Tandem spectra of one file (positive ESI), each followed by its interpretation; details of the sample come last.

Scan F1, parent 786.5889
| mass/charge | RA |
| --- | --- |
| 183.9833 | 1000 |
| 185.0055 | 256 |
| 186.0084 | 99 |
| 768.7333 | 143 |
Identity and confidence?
Best ion formula, uncertain: C44H83NO8P+. The selected precursor is its M+2 isotope peak. RT 19.6 min.

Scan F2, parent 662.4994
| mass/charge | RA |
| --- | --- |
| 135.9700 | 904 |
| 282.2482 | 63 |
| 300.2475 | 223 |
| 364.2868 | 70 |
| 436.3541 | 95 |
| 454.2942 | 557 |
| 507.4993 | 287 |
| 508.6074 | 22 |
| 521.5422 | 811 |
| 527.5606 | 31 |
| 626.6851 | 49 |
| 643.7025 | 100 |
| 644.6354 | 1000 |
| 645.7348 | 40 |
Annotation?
Reads as inorganic or metal-containing ion. RT 19.7 min.

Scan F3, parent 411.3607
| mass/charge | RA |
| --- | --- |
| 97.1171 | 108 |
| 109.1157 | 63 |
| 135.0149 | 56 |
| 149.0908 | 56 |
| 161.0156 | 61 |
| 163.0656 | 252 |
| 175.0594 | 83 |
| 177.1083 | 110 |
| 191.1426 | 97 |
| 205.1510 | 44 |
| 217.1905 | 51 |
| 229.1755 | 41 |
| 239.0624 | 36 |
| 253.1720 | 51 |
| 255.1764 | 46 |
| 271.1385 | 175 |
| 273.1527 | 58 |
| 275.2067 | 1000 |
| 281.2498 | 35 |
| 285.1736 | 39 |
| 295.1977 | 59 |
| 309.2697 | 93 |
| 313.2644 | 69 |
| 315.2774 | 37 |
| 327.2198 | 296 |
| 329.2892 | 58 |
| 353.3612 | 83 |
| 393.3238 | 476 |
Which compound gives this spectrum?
Ion formula C29H47O+; adduct and structure open. A better scan would help confirm this. Some main peaks are unassigned, so the spectrum may be mixed. RT 19.7 min.

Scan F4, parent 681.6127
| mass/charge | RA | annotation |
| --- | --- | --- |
| 116.0702 | 63 | C5H10NO2+ |
| 338.2682 | 352 | C20H36NO3+ |
| 339.2719 | 19 |  |
| 352.2838 | 10 |  |
| 356.2787 | 19 | C20H38NO4+ |
| 366.2997 | 28 | C22H40NO3+ |
| 380.3155 | 17 | C23H42NO3+ |
| 397.3415 | 81 | C23H45N2O3+ |
| 681.6118 | 1000 | C41H81N2O5+ precursor |
What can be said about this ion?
Best ion formula, uncertain: C41H81N2O5+. RT 19.7 min.
Candidates for C41H80N2O5 [M+H]+, with the chance of each: 24% CCCCCCCCCCCCCCCCCC(=O)OC(CCCCCCCCC)CCCCCCCC(=O)NC(CCCN)C(=O)O | 11% CCCCCCCCCCCCCCCCCC(=O)OC(CCCCCCCCCCCCCCC)CC(=O)NC(CCCN)C(=O)O | 6% 5-amino-2-(9-hexadecanoyloxyicosanoylamino)pentanoic acid, CCCCCCCCCCCCCCCC(=O)OC(CCCCCCCCCCC)CCCCCCCC(=O)NC(CCCN)C(=O)O | 59% none of these

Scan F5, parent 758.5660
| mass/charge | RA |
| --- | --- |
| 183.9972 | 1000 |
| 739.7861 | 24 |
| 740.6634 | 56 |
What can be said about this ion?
Best ion formula, uncertain: C42H81NO8P+. A better scan would help confirm this. Some main peaks are unassigned, so the spectrum may be mixed. RT 19.8 min.

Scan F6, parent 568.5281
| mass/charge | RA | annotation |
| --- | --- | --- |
| 95.0849 | 33 |  |
| 109.1007 | 26 |  |
| 244.2262 | 186 | C14H30NO2+ |
| 294.3146 | 24 |  |
| 296.3300 | 25 |  |
| 306.3143 | 331 | C21H40N+ |
| 324.3250 | 433 | C21H42NO+ |
| 342.3351 | 20 |  |
| 532.5073 | 130 | C35H66NO2+ (loss of 2 H2O) |
| 550.5176 | 1000 | C35H68NO3+ (loss of H2O) |
Identity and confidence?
Tentatively the lipid Cer 35:1;O3 (C35H69NO4, [M+H]+). RT 19.8 min.

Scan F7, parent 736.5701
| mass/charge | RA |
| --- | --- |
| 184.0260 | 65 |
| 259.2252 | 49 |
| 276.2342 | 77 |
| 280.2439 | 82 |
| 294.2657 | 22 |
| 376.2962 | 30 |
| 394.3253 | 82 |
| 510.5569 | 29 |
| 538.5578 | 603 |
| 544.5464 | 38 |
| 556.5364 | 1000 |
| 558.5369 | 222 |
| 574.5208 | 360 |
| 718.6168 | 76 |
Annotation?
Ion formula C43H78NO8+; adduct and structure open. A better scan would help confirm this. RT 19.8 min.

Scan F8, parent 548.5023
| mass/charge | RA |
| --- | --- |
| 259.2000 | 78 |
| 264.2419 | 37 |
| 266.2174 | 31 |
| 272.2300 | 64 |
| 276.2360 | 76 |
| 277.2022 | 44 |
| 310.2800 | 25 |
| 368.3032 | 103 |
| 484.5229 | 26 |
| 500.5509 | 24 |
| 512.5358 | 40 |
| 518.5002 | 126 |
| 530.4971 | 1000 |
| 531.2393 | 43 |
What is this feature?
Ion formula C35H66NO3+; adduct and structure open. A better scan would help confirm this. RT 19.9 min.

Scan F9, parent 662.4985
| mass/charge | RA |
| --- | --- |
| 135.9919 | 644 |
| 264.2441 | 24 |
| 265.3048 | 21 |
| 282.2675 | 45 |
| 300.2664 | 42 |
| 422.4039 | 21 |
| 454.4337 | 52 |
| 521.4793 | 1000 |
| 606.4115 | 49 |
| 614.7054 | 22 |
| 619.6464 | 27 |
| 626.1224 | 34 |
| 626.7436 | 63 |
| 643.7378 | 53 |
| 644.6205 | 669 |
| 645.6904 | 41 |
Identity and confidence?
Reads as inorganic or metal-containing ion. A better scan would help confirm this. RT 20.0 min.

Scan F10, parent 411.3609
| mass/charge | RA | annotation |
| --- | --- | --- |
| 123.1031 | 38 |  |
| 149.0857 | 64 |  |
| 156.9913 | 167 |  |
| 161.0535 | 47 |  |
| 163.0574 | 103 |  |
| 171.0981 | 37 |  |
| 175.1338 | 52 |  |
| 177.1449 | 81 |  |
| 191.1649 | 79 |  |
| 199.0811 | 39 |  |
| 205.1801 | 39 |  |
| 211.1295 | 48 |  |
| 239.1064 | 47 |  |
| 253.1384 | 90 |  |
| 257.0647 | 83 |  |
| 271.0927 | 80 |  |
| 275.1906 | 329 |  |
| 287.2208 | 36 |  |
| 295.1868 | 54 |  |
| 309.2802 | 37 |  |
| 313.2431 | 71 |  |
| 327.2553 | 54 |  |
| 329.2884 | 37 |  |
| 353.1231 | 38 |  |
| 355.2776 | 42 |  |
| 392.7056 | 65 |  |
| 393.3499 | 1000 | C29H45+ (loss of H2O) |
| 394.3832 | 94 |  |
What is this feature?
Best ion formula, uncertain: C29H47O+. RT 20.0 min.
Candidates for C29H46O [M+H]+, with the chance of each: 36% 4,4-Dimethylcholesta-8,14,24-trienol, CC(C)=CCCC(C)C1CC=C2C3=C(CCC21C)C1(C)CCC(O)C(C)(C)C1CC3 | 64% none of these

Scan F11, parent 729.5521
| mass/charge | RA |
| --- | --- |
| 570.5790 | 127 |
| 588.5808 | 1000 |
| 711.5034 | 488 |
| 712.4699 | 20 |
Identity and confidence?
Ion formula C40H78N2O7P+; adduct and structure open. A better scan would help confirm this. RT 20.1 min.

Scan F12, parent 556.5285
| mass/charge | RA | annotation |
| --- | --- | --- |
| 256.2630 | 22 |  |
| 264.2676 | 37 |  |
| 266.2835 | 76 | C18H36N+ |
| 272.2577 | 33 |  |
| 282.2784 | 56 | C18H36NO+ |
| 283.2622 | 20 |  |
| 284.2941 | 86 | C18H38NO+ |
| 300.2888 | 58 | C18H38NO2+ |
| 311.2934 | 1000 | C20H39O2+ |
| 318.2990 | 27 |  |
| 520.5071 | 51 | C34H66NO2+ (loss of 2 H2O) |
| 538.5177 | 304 | C34H68NO3+ (loss of H2O) |
| 556.5287 | 151 | C34H70NO4+ precursor |
Which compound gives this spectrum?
Likely formula C34H69NO4 ([M+H]+, ion C34H70NO4+). RT 20.2 min.

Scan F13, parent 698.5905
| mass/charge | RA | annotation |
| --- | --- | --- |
| 236.1212 | 51 |  |
| 414.3691 | 118 |  |
| 432.3997 | 160 |  |
| 442.4248 | 304 | C27H56NO3+ |
| 443.4140 | 30 |  |
| 446.4172 | 48 | C26H56NO4+ |
| 456.4489 | 293 |  |
| 457.4204 | 32 |  |
| 460.4359 | 752 | C27H58NO4+ |
| 461.4017 | 61 |  |
| 470.5309 | 24 |  |
| 474.4404 | 1000 | C32H58O2+• |
| 475.4424 | 89 |  |
| 484.4570 | 147 |  |
| 488.5150 | 44 |  |
| 502.4715 | 637 | C34H62O2+• |
| 503.4565 | 63 |  |
| 662.7225 | 29 |  |
| 679.7211 | 56 |  |
| 680.7054 | 317 |  |
Identity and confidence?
Likely formula C41H79NO7 ([M+H]+, ion C41H80NO7+). A better scan would help confirm this. RT 20.3 min.

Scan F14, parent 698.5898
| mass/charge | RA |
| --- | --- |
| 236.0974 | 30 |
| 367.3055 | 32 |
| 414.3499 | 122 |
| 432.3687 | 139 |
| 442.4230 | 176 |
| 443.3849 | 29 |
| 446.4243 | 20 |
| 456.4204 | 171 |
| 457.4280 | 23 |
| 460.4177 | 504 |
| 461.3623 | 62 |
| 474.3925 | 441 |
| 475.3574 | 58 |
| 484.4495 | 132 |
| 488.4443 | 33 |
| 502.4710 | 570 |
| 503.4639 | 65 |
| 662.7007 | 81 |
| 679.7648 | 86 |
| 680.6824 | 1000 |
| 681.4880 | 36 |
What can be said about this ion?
Ion formula C41H80NO7+; adduct and structure open. A better scan would help confirm this. RT 20.5 min.

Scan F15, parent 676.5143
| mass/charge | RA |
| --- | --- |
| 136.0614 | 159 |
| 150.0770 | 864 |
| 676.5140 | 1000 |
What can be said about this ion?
Reads as inorganic or metal-containing ion. A better scan would help confirm this. RT 20.5 min.

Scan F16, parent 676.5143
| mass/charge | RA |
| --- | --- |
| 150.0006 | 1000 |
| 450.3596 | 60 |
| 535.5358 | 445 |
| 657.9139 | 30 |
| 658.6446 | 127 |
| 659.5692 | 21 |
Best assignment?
Reads as inorganic or metal-containing ion. A better scan would help confirm this. RT 20.5 min.

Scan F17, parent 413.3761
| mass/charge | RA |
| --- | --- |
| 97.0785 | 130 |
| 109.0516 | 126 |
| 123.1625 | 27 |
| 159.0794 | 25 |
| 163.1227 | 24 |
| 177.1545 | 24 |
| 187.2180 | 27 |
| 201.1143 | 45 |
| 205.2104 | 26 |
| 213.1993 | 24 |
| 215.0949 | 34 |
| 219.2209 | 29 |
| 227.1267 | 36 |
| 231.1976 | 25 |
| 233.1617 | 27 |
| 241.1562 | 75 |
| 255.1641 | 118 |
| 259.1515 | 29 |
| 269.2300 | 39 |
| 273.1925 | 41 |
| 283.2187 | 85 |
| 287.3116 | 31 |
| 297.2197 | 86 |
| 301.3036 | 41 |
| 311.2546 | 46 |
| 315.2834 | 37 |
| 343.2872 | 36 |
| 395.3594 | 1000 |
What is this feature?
Best ion formula, uncertain: C29H49O+. RT 20.5 min.

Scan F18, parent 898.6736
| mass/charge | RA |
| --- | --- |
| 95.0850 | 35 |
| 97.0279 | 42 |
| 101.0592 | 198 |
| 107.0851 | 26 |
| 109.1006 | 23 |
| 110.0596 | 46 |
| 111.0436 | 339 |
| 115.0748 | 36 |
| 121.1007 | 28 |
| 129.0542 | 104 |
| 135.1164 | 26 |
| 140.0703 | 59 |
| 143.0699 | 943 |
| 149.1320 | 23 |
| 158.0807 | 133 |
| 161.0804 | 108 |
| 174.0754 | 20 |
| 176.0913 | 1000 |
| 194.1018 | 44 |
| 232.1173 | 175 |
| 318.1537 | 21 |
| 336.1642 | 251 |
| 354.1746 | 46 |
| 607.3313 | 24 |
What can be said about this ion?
Low-mass fragments fit 161.0804 C7H13O4+, 158.0807 C7H12NO3+, 143.0699 C7H11O3+, 140.0703 C7H10NO2+, 129.0542 C6H9O3+, 111.0436 C6H7O2+, 101.0592 C5H9O2+. RT 20.6 min.

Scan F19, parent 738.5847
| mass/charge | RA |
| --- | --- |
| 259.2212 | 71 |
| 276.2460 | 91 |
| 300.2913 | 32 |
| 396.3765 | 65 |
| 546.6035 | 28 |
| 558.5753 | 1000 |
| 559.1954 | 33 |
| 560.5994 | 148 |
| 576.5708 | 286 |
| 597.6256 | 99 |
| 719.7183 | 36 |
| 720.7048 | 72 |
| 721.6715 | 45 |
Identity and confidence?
Ion formula C43H80NO8+; adduct and structure open. A better scan would help confirm this. RT 20.6 min.

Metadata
Source given for the study: soil microbial community
MS platform: LTQ Orbitrap Velos Pro
Method: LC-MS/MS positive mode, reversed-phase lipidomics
Treatment: dry soil, no rewetting
Material: arid grassland soil
Time: 0 min after wet-up
Study: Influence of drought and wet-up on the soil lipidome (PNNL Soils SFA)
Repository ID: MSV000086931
